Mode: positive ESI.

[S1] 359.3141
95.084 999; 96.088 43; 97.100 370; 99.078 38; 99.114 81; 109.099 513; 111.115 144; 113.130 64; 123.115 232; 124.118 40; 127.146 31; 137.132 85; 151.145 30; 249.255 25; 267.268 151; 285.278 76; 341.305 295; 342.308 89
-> Composition C21H43O4+; not identified further. A better scan would help confirm this. tR 13.6 min.

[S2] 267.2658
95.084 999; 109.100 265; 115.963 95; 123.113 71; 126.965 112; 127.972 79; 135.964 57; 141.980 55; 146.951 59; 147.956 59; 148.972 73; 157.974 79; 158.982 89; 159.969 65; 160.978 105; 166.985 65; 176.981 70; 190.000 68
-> Ion formula probably C18H35O+. A better scan would help confirm this. Some main peaks are unassigned, so the spectrum may be mixed. tR 13.6 min.

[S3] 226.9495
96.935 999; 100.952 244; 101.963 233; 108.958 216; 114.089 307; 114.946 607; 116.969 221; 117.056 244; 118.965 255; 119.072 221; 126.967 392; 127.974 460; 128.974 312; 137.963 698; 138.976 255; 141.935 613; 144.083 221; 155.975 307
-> Reads as inorganic or metal-containing ion. Confidence 0.65. tR 13.8 min.

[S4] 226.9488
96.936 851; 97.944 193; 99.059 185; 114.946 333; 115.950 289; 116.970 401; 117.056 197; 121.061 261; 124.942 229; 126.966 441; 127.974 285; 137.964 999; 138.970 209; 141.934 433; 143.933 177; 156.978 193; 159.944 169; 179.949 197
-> Reads as inorganic or metal-containing ion. Confidence 0.65. tR 13.8 min.

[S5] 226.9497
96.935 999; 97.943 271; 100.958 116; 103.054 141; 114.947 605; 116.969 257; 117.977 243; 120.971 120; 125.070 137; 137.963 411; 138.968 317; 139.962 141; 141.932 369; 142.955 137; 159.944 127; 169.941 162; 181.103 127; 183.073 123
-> Reads as inorganic or metal-containing ion. Confidence 0.65. tR 13.8 min.

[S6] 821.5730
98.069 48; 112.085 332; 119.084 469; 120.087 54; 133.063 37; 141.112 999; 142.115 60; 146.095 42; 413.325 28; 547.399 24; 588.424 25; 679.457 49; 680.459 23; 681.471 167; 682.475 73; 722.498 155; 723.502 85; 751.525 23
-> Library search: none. No formula scored well. Small ions: 141.112 C6H13N4+, 119.084 C9H11+. tR 13.8 min.

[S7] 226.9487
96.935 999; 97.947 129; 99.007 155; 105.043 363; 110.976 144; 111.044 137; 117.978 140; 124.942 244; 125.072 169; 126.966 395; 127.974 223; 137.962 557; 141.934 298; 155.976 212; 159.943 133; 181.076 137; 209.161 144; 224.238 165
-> Reads as inorganic or metal-containing ion. Confidence 0.65. tR 13.9 min.

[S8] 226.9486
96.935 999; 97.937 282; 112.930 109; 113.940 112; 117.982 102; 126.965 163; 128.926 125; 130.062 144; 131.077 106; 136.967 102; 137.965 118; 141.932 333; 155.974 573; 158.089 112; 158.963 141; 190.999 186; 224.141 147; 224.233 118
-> Reads as inorganic or metal-containing ion. Confidence 0.65. tR 13.9 min.

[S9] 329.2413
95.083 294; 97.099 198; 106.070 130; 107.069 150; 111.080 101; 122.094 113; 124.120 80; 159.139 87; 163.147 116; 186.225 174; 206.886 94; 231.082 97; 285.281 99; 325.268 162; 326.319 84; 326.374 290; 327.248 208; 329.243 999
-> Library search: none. No formula scored well. Small ions: 163.147 C12H19+, 111.080 C7H11O+, 107.069 C4H11O3+. tR 14.1 min.

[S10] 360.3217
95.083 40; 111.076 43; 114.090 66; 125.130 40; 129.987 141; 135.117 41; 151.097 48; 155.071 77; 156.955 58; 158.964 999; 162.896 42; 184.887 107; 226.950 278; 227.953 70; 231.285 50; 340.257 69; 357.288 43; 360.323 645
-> Composition C22H43NNaO+; not identified further. Another ion of the same compound would help confirm this. Some main peaks are unassigned, so the spectrum may be mixed. tR 14.3 min.

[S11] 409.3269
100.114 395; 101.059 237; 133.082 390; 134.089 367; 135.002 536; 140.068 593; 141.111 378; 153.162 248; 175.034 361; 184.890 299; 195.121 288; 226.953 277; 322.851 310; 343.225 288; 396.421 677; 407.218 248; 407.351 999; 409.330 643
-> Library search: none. No formula scored well. Small ions: 153.162 C11H21+, 101.059 C5H9O2+. tR 14.4 min.

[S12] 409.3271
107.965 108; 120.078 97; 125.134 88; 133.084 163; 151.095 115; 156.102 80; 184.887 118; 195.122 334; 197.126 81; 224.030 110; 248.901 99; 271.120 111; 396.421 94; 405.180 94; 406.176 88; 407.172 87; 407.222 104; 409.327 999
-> Ion formula probably C23H46NaO4+. Another ion of the same compound would help confirm this. tR 14.5 min.

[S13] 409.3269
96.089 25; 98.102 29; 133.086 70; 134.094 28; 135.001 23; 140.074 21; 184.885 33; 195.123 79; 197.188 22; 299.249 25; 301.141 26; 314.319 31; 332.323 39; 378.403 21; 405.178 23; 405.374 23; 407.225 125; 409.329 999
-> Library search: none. No formula scored well. tR 14.5 min.

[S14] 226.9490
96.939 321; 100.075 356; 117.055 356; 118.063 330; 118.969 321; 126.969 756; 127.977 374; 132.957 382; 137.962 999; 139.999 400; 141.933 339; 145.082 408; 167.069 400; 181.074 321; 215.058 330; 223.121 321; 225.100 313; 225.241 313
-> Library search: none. No formula scored well. tR 14.7 min.

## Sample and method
Source: Xenorhabdus
Acquired on: impact
Preparation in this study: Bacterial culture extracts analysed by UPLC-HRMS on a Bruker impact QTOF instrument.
Data set: Xenorhabdus Photorhabdus GoetheUni
